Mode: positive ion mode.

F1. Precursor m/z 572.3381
87.0444 16 C4H7O2+
89.0595 100 C4H9O2+ (piece *CCOCCO)
102.0657 26 C3H8N3O+
133.0861 70 C6H13O3+ (piece *CCOCCOCCO)
155.1006 24
166.0880 47
177.1124 75 C8H17O4+ (piece *CCOCCOCCOCCO)
188.0975 17
199.1272 22
221.1389 31
Interpretation: [M+H]+ of C24H49N3O12, probably [N-]=[N+]=NCCOCCOCCOCCOCCOCCOCCOCCOCCOCCOCCOCCO. Estimated probability 0.73. Retention 241 s.
Ranked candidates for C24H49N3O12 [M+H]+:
[N-]=[N+]=NCCOCCOCCOCCOCCOCCOCCOCCOCCOCCOCCOCCO (73%)
other (27%)

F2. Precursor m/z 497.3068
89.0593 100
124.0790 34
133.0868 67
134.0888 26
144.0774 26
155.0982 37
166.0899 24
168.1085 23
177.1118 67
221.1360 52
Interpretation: Small ions: 89.0593 C4H9O2+. Often a marker: 89.0593 (polyethylene glycol unit); isomers are possible. Retention 235 s.

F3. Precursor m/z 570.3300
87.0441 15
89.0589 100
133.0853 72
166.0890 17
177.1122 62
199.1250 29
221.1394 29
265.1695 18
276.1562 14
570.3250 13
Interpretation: Small ions: 89.0589 C4H9O2+, 87.0441 C4H7O2+. Often a marker: 89.0589 (polyethylene glycol unit); isomers are possible. Retention 240 s.

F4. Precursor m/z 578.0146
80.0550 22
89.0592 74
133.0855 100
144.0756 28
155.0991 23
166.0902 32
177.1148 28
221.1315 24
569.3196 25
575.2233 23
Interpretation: Small ions: 144.0756 C5H10N3O2+, 133.0855 C6H13O3+, 89.0592 C4H9O2+. Often a marker: 133.0855 (polyethylene glycol unit), 89.0592 (polyethylene glycol unit); isomers are possible. Retention 241 s.

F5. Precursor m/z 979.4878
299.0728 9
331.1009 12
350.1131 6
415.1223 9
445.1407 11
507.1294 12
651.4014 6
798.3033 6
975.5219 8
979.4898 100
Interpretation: Tentative composition C48H76NaO19+. Retention 259 s.

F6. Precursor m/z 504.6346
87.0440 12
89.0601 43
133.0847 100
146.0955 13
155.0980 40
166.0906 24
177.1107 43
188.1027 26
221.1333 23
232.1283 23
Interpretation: Small ions: 146.0955 C10H12N+, 89.0601 C4H9O2+, 87.0440 C4H7O2+. Often a marker: 89.0601 (polyethylene glycol unit); isomers are possible. Retention 235 s.

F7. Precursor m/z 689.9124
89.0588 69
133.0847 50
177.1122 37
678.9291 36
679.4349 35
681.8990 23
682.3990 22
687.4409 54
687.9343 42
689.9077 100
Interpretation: Small ions: 89.0588 C4H9O2+. Often a marker: 89.0588 (polyethylene glycol unit); isomers are possible. Retention 230 s.

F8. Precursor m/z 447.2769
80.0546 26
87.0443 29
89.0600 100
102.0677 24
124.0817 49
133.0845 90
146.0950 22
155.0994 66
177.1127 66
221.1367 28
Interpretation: Small ions: 89.0600 C4H9O2+, 87.0443 C4H7O2+. Often a marker: 89.0600 (polyethylene glycol unit); isomers are possible. Retention 230 s.

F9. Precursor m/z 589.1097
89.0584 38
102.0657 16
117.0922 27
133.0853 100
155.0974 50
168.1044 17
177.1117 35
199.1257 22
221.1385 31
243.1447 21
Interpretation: Small ions: 102.0657 C3H8N3O+. Retention 255 s.

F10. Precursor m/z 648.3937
89.0588 47 C4H9O2+
133.0851 100 C6H13O3+
155.1000 16
177.1122 56 C8H17O4+
199.1269 29
221.1374 47 C10H21O5+
243.1503 21
265.1697 31
645.8884 32
646.3906 17
Interpretation: Tentative composition C32H58NO12+. This scan alone may not settle the call. Estimated probability 0.79. Retention 228 s.

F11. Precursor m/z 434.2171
114.0913 84 C6H12NO+
177.0591 9
188.9136 7
193.0620 16
195.0666 12 C13H9NO+•
207.0683 23 C14H9NO+•
285.1110 35 C17H17O4+
415.2025 7
416.2460 8
434.2159 100 precursor
Interpretation: Tentatively mycophenolate mofetil, COc1c(C)c2c(c(O)c1CC=C(C)CCC(=O)OCCN1CCOCC1)C(=O)OC2 (C23H31NO7, [M+H]+). Class: Isocoumarans. Estimated probability 0.56. Retention 236 s.
Ranked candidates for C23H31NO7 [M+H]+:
mycophenolate mofetil, COc1c(C)c2c(c(O)c1CC=C(C)CCC(=O)OCCN1CCOCC1)C(=O)OC2 (56%)
COc1c(O)c2c(c(C)c1CC=C(C)CCC(=O)OCCN1CCOCC1)COC2=O (11%)
COc1c(C)c2c(c(OCCN3CCOCC3)c1CC=C(C)CCC(=O)O)C(=O)OC2 (6%)
COc1c(C)c2c(c(O)c1CC=C(C)CCC(=O)OCCN1CCOCC1)C(=O)CO2 (6%)
other (21%)

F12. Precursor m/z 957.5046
161.1318 11 C12H17+
421.3492 15
437.3381 27
439.3544 38 C30H47O2+
455.3517 100 C30H47O3+
456.3543 30
473.3592 31 C30H49O4+
597.3747 11 C36H53O7+
615.3895 13 C36H55O8+
649.3966 21 C29H61O15+
Interpretation: Ion C48H77O19+, likely [M+H]+ of C48H76O19; structure open. Estimated probability 0.82. Retention 253 s.
Ranked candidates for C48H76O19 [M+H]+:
CC1OC(OC2C(OC3C(OC4CCC5(C)C(CCC6(C)C5C(=O)C=C5C7CC(C)(C)CC(O)C7(C)CCC56C)C4(C)CO)OC(C(=O)O)C(O)C3O)OC(CO)C(O)C2O)C(O)C(O)C1O (9%)
CC1OC(OC2C(OC3C(OC4CCC5(C)C(CCC6(C)C5CC=C5C7CC(C)(C)CC(O)C7(C)CC(=O)C56C)C4(C)CO)OC(C(=O)O)C(O)C3O)OC(CO)C(O)C2O)C(O)C(O)C1O (5%)
CC1OC(OC2C(OC3CCC4(C)C(CCC5(C)C4CC=C4C6CC(C)(C)CCC6(C(=O)OC6OC(CO)C(O)C(O)C6O)C(O)CC45C)C3(C)C)OC(C(=O)O)C(O)C2O)C(O)C(O)C1O (4%)
other (82%)

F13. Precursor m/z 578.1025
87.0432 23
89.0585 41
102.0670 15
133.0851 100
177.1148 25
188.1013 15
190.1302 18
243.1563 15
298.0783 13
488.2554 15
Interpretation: Small ions: 87.0432 C4H7O2+. Retention 254 s.

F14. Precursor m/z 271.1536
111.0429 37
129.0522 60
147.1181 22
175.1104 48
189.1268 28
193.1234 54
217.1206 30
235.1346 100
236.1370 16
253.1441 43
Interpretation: Composition C14H23O5+; not identified further. This scan alone may not settle the call. Retention 233 s.

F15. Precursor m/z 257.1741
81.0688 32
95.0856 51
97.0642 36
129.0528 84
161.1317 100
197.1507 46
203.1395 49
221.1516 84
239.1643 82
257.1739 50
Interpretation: Tentative composition C14H25O4+. Retention 237 s.

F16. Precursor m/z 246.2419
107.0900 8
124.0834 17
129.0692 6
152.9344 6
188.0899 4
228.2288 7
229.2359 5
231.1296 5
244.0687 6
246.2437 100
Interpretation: Not annotated. Retention 257 s.

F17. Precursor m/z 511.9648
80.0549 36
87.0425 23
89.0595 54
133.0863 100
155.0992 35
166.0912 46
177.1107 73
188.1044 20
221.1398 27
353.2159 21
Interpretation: Small ions: 133.0863 C6H13O3+, 89.0595 C4H9O2+. Often a marker: 133.0863 (polyethylene glycol unit), 89.0595 (polyethylene glycol unit); isomers are possible. Retention 235 s.

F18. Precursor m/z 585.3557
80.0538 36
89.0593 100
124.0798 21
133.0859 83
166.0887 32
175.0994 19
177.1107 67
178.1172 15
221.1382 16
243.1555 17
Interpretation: Small ions: 133.0859 C6H13O3+, 89.0593 C4H9O2+. Often a marker: 133.0859 (polyethylene glycol unit), 89.0593 (polyethylene glycol unit); isomers are possible. Retention 242 s.

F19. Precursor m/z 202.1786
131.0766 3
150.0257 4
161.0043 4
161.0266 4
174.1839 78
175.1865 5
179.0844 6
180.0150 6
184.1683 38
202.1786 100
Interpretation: Losses from the precursor: H2O to 184.1683, CO to 174.1839. Retention 272 s.

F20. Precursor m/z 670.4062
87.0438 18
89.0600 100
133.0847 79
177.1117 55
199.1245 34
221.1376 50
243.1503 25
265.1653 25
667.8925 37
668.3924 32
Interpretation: Small ions: 89.0600 C4H9O2+, 87.0438 C4H7O2+. Often a marker: 89.0600 (polyethylene glycol unit); isomers are possible. Retention 230 s.

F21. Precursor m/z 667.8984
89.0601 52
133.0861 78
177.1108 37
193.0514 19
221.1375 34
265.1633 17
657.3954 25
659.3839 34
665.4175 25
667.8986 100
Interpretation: Small ions: 133.0861 C6H13O3+, 89.0601 C4H9O2+. Often a marker: 133.0861 (polyethylene glycol unit), 89.0601 (polyethylene glycol unit); isomers are possible. Retention 229 s.

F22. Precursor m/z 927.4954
147.0629 22
279.1098 26
437.3422 71 C30H45O2+
438.3490 20 C30H46O2+•
455.3508 100 C30H47O3+
456.3563 22
613.3773 24 C29H57O13+
619.4141 19
631.3795 16 C36H55O9+
649.3846 20
Interpretation: Tentative composition C47H75O18+. Estimated probability 0.90. Retention 263 s.
Ranked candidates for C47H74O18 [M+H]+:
CC1OC(OC2C(OC3C(OC4CCC5(C)C(CCC6(C)C5CC=C5C7CC(C)(CO)CC(=O)C7(C)CCC56C)C4(C)CO)OC(C(=O)O)C(O)C3O)OCC(O)C2O)C(O)C(O)C1O (14%)
CC1OC(OC2C(OC3C(OC4CCC5(C)C(CCC6(C)C5C(=O)C=C5C7CC(C)(C)CC(O)C7(C)CCC56C)C4(C)CO)OC(C(=O)O)C(O)C3O)OCC(O)C2O)C(O)C(O)C1O (5%)
CC1OC(OC2CC(C)(C)CC3C4=CC(=O)C5C6(C)CCC(OC7OC(C(=O)O)C(O)C(O)C7OC7OCC(O)C(O)C7O)C(C)(CO)C6CCC5(C)C4(C)CCC23C)C(O)C(O)C1O (3%)
other (78%)

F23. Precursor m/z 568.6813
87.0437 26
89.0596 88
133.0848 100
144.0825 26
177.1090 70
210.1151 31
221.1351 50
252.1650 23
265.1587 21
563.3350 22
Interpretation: Small ions: 89.0596 C4H9O2+, 87.0437 C4H7O2+. Often a marker: 89.0596 (polyethylene glycol unit); isomers are possible. Retention 240 s.

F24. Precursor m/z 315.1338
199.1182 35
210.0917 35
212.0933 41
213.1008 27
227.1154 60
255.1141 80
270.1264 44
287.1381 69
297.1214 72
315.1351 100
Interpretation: Losses from the precursor: CO to 287.1381. Retention 246 s.

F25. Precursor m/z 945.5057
133.0989 26
141.0178 23 C6H5O4+
177.1636 22 C13H21+
189.1678 16
421.3462 96 C30H45O+
422.3494 25
439.3563 100 C30H47O2+
440.3629 18 C30H48O2+•
571.3895 24
945.5082 69 precursor
Interpretation: Tentatively Kudzusaponin SA2, CC1(C)CC2C3=CCC4C5(C)CCC(OC6OC(C(=O)O)C(O)C(O)C6OC6OC(CO)C(O)C(O)C6O)C(C)(CO)C5CCC4(C)C3(C)CCC2(C)C(OC2OCC(O)C(O)C2O)C1O or a related isomer (C47H76O19, [M+H]+). Estimated probability 0.51. Retention 229 s.
Ranked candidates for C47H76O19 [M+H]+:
Kudzusaponin SA2, CC1(C)CC2C3=CCC4C5(C)CCC(OC6OC(C(=O)O)C(O)C(O)C6OC6OC(CO)C(O)C(O)C6O)C(C)(CO)C5CCC4(C)C3(C)CCC2(C)C(OC2OCC(O)C(O)C2O)C1O (39%)
CC1(C)CC2C3=CCC4C5(C)CCC(OC6OC(C(=O)O)C(O)C(O)C6O)C(C)(CO)C5CCC4(C)C3(C)CCC2(C)C(OC2OCC(O)C(OC3OC(CO)C(O)C(O)C3O)C2O)C1O (13%)
CC1(C)CC2C3=CCC4C5(C)CCC(OC6OC(C(=O)O)C(O)C(O)C6OC6OC(CO)C(O)C(O)C6O)C(C)(CO)C5CCC4(C)C3(C)CCC2(C)C(O)C1OC1OCC(O)C(O)C1O (3%)
other (45%)

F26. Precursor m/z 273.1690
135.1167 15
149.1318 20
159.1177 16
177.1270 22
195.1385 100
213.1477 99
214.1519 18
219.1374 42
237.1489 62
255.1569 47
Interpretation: Losses from the precursor: 3 H2O to 219.1374, C2H4O2 to 213.1477. Small ions: 149.1318 C11H17+, 135.1167 C10H15+. Retention 247 s.

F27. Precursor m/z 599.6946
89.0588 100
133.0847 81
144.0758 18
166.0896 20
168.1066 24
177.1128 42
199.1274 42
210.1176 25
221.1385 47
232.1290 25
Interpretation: Small ions: 144.0758 C5H10N3O2+, 89.0588 C4H9O2+. Often a marker: 89.0588 (polyethylene glycol unit); isomers are possible. Retention 243 s.

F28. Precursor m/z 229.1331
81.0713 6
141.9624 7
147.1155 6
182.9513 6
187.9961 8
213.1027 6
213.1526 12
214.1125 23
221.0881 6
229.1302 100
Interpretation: Unknown. Retention 252 s.

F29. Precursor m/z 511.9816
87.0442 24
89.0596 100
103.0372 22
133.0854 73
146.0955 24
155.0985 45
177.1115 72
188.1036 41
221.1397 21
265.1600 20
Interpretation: Small ions: 146.0955 C10H12N+, 89.0596 C4H9O2+, 87.0442 C4H7O2+. Often a marker: 89.0596 (polyethylene glycol unit); isomers are possible. Retention 237 s.

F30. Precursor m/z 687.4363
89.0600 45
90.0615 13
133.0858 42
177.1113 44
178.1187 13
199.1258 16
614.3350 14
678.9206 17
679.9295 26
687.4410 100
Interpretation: Small ions: 133.0858 C6H13O3+, 89.0600 C4H9O2+. Often a marker: 133.0858 (polyethylene glycol unit), 89.0600 (polyethylene glycol unit); isomers are possible. Retention 230 s.

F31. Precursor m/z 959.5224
141.0173 41 C6H5O4+
147.0666 45
421.3562 32
439.3546 100 C30H47O2+
440.3647 43 C30H48O2+•
457.3668 54 C30H49O3+
615.3860 38 C36H55O8+
633.3978 38 C36H57O9+
652.4207 33
959.5259 48 precursor
Interpretation: Ion C48H79O19+, likely [M+H]+ of C48H78O19; structure open. Estimated probability 0.74. Retention 247 s.
Ranked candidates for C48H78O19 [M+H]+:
CC1OC(OC2C(OC3C(OC4CCC5(C)C(CCC6(C)C5CC=C5C7CC(C)(CO)CC(O)C7(C)CCC56C)C4(C)CO)OC(C(=O)O)C(O)C3O)OC(CO)C(O)C2O)C(O)C(O)C1O (22%)
soyasaponin A3, CC1OC(OC2C(OC3C(OC4CCC5(C)C(CCC6(C)C5CC=C5C7CC(C)(C)C(O)C(O)C7(C)CCC56C)C4(C)CO)OC(C(=O)O)C(O)C3O)OC(CO)C(O)C2O)C(O)C(O)C1O (8%)
other (70%)

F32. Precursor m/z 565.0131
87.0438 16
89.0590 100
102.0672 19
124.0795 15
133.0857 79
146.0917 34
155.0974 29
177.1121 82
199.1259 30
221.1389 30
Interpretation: Small ions: 146.0917 C5H12N3O2+, 133.0857 C6H13O3+, 89.0590 C4H9O2+, 87.0438 C4H7O2+. Often a marker: 133.0857 (polyethylene glycol unit), 89.0590 (polyethylene glycol unit); isomers are possible. Retention 241 s.

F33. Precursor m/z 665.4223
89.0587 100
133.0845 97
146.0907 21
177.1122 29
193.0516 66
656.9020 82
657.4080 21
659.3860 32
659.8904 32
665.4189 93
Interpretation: Tentative composition C32H66KO11+. This scan alone may not settle the call. Retention 229 s.

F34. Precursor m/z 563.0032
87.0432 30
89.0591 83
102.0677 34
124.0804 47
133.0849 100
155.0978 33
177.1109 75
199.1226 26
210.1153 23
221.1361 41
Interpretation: Small ions: 89.0591 C4H9O2+, 87.0432 C4H7O2+. Often a marker: 89.0591 (polyethylene glycol unit); isomers are possible. Retention 240 s.

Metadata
Sample origin: Homo sapiens
Instrument: maXis impact HD
Method: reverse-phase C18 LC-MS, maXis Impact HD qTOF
Material: stool (fecal swab)
Extract: 90% ethanol-water
Project: American Gut Phase 1 - Metabolomics
